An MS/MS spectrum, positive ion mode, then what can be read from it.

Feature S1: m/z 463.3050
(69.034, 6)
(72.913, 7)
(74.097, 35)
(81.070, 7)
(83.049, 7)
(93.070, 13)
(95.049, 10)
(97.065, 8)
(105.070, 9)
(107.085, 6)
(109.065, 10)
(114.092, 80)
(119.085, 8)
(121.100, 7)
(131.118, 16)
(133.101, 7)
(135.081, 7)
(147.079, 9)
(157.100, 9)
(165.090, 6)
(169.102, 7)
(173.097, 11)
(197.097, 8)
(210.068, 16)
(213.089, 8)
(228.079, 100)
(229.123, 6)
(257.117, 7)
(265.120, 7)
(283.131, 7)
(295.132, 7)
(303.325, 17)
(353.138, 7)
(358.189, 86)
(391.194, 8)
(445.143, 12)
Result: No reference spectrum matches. No formula scored well. Small ions: 169.102 C13H13+, 135.081 C9H11O+, 133.101 C10H13+, 131.118 C6H15N2O+, 114.092 C6H12NO+, 109.065 C7H9O+, 107.085 C8H11+, 105.070 C8H9+, 97.065 C6H9O+, 95.049 C6H7O+, 93.070 C7H9+, 83.049 C5H7O+, 81.070 C6H9+, 74.097 C4H12N+, 69.034 C4H5O+. Elutes at 4.4 min.

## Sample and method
Source given for the study: environmental samples
Instrument: Q Exactive
Preparation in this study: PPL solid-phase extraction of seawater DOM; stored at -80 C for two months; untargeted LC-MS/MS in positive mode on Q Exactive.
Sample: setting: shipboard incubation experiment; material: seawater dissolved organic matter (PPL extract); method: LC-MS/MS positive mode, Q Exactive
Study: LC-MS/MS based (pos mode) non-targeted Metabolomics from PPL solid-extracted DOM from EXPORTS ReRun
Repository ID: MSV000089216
